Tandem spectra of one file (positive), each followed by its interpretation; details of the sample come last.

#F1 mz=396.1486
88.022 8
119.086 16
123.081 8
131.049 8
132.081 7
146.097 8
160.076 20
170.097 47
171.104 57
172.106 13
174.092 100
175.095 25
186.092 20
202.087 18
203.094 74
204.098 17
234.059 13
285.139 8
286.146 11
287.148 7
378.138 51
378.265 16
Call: Neutral losses: H2O to 378.138. By mass alone: 146.097 C10H12N+, 132.081 C9H10N+, 119.086 C9H11+. Ranked ion formulas (unconfirmed): C19H26NO6S+ 0.45. RT 24.2 min.

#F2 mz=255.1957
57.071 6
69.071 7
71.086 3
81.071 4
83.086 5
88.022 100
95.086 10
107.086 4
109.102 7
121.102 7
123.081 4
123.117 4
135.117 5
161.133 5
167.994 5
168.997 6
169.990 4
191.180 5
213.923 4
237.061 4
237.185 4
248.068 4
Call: Likely formula C15H26O3 ([M+H]+, ion C15H27O3+). Some main peaks are unassigned, so the spectrum may be mixed. RT 24.2 min.

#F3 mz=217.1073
57.071 15 C4H9+
69.071 55 C5H9+
72.938 15
89.060 24 C4H9O2+
90.948 24
101.060 15 C5H9O2+
111.045 64 C6H7O2+
111.117 44 C8H15+
128.951 37
129.055 19 C6H9O3+ (C4H8O2 lost)
132.995 22
146.962 23
148.990 13
149.961 12
155.071 100 C8H11O3+ (C2H6O2 lost)
157.966 17
158.974 14
173.081 100 C8H13O4+ (C2H4O lost)
174.014 12
175.975 16
176.985 43
217.107 61 C10H17O5+ (precursor)
Call: Likely formula C10H16O5 ([M+H]+, ion C10H17O5+). RT 24.2 min.
Structure candidates, most likely first: 0.30 Lactone G (AA-DEG), O=C1CCCCC(=O)OCCOCCO1 as [M+H]+ | 0.10 bis(2-hydroxyethyl) hexanedioate, O=C(CCCCC(=O)OCCO)OCCO as [M+H-H2O]+ | 0.03 6-[2-(2-hydroxyethoxy)ethoxy]-6-oxohexanoic acid, O=C(O)CCCCC(=O)OCCOCCO as [M+H-H2O]+ | 0.57 none of these

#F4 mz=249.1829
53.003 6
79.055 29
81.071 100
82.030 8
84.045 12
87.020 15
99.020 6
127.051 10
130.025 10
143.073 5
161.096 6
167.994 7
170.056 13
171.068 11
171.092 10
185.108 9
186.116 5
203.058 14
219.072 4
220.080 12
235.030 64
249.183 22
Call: The ion is C14H26NaO2+. Another ion of the same compound would help confirm this. RT 24.2 min.

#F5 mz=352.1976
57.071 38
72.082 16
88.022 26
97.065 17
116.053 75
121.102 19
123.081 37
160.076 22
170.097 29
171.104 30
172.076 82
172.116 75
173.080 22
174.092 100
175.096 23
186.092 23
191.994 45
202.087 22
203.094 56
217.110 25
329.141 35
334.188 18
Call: Neutral losses: H2O to 334.188. By mass alone: 123.081 C8H11O+, 121.102 C9H13+, 97.065 C6H9O+, 72.082 C4H10N+, 57.071 C4H9+. RT 24.2 min.

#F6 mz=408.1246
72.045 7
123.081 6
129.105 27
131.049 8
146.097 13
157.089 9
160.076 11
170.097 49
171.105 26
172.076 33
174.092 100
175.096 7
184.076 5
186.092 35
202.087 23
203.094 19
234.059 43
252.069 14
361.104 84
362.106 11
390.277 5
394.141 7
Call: By mass alone: 146.097 C10H12N+, 123.081 C8H11O+, 72.045 C3H6NO+. RT 24.2 min.

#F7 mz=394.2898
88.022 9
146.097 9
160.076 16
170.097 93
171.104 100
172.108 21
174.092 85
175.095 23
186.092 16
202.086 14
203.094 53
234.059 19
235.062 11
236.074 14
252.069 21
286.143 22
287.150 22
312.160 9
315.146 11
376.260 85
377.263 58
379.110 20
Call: Neutral losses: NH3 to 377.263. By mass alone: 146.097 C10H12N+. RT 24.2 min.

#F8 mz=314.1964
57.071 100 C4H9+
69.071 18 C5H9+
81.071 21 C6H9+
83.086 31 C6H11+
95.086 38 C7H11+
97.065 22 C6H9O+
107.086 20 C8H11+
109.102 64 C8H13+
121.102 33 C9H13+
123.081 21 C8H11O+
123.117 37 C9H15+
125.097 17 C8H13O+
135.117 16 C10H15+
149.133 22 C11H17+
153.091 25 C9H13O2+
157.050 28 C7H9O4+
167.994 23
195.102 31 C11H15O3+
208.025 38
223.097 35
241.107 67 C12H17O5+ (C4H11N lost)
285.139 24
Call: Ion formula probably C16H28NO5+. RT 24.2 min.

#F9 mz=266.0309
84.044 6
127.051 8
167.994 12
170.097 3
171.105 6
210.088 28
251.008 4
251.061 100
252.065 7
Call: By mass alone: 84.044 C4H6NO+. RT 24.2 min.

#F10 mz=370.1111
132.081 5 C9H10N+
156.081 3
157.089 7
160.076 11 C10H10NO+
170.097 24
171.104 80
172.076 10 C11H10NO+
172.108 6
174.092 30
175.099 5
186.092 14 C12H12NO+
203.094 39 C12H13NO2+•
204.098 3
221.051 6
234.059 7 C12H12NO2S+
268.263 4
291.126 6
306.149 4 C20H20NO2+ (O2S lost)
324.325 3
355.087 15
356.143 2
370.111 100 C20H20NO4S+ (precursor)
Call: Tentatively (4-acetylphenyl) 5-(dimethylamino)naphthalene-1-sulfonate, CC(=O)c1ccc(OS(=O)(=O)c2cccc3c(N(C)C)cccc23)cc1 or a related isomer (C20H19NO4S, [M+H]+). RT 24.2 min.
Structure candidates for C20H19NO4S [M+H]+, most likely first: 0.39 (4-acetylphenyl) 5-(dimethylamino)naphthalene-1-sulfonate, CC(=O)c1ccc(OS(=O)(=O)c2cccc3c(N(C)C)cccc23)cc1 | 0.03 CC(=O)c1cccc(OS(=O)(=O)c2cccc3c(N(C)C)cccc23)c1 (in silico) | 0.58 none of these

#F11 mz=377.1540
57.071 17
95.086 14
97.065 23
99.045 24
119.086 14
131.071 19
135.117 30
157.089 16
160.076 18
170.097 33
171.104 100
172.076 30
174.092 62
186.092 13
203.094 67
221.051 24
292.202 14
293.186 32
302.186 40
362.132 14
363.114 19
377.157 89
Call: By mass alone: 135.117 C10H15+, 131.071 C6H11O3+, 119.086 C9H11+, 99.045 C5H7O2+, 97.065 C6H9O+, 95.086 C7H11+, 57.071 C4H9+. Ranked ion formulas (unconfirmed): C19H25N2O4S+ 0.27. RT 24.2 min.

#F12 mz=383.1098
57.071 11 C4H9+
95.086 11 C7H11+
104.053 23 C4H10NS+
109.102 12 C8H13+
119.086 11 C9H11+
121.063 18
123.081 12 C8H11O+
146.097 15 C10H12N+
157.089 13 C11H11N+•
160.076 10 C10H10NO+
170.097 40
171.104 28
172.076 61 C11H10NO+
174.092 100
186.092 28 C12H12NO+
202.087 25 C12H12NO2+
208.025 10 C10H10NS2+
234.059 34 C12H12NO2S+
252.069 24 C12H14NO3S+
262.952 9
299.057 23
369.124 25
Call: Tentatively CSCCC(NS(=O)(=O)c1cccc2c(N(C)C)cccc12)C(=O)O (C17H22N2O4S2, [M+H]+). RT 24.2 min.
Structure candidates for C17H22N2O4S2 [M+H]+, most likely first: 0.51 CSCCC(NS(=O)(=O)c1cccc2c(N(C)C)cccc12)C(=O)O | 0.49 none of these

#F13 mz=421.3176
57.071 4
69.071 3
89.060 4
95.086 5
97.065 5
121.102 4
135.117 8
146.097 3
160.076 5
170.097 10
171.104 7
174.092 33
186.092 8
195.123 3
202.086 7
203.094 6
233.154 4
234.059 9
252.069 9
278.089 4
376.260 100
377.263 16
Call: Neutral losses: C2H7N to 376.260. By mass alone: 135.117 C10H15+, 95.086 C7H11+. Ranked ion formulas (unconfirmed): C23H41N4O3+ 0.29. RT 24.2 min.

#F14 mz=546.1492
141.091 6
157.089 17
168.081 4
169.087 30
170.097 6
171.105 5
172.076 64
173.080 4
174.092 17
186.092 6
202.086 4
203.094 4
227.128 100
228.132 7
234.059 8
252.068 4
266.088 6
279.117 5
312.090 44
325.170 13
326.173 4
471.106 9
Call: By mass alone: 169.087 C9H13O3+. RT 24.2 min.

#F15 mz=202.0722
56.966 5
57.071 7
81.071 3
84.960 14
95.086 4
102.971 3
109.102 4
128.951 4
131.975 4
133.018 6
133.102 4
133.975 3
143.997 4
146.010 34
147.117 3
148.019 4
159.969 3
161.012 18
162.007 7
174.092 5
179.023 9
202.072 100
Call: Neutral losses: C4H8 to 146.010. By mass alone: 57.071 C4H9+. RT 24.2 min.

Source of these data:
Source given for the study: environmental samples
Material: fracking fluid
Method: amino acid targeted analysis
Title: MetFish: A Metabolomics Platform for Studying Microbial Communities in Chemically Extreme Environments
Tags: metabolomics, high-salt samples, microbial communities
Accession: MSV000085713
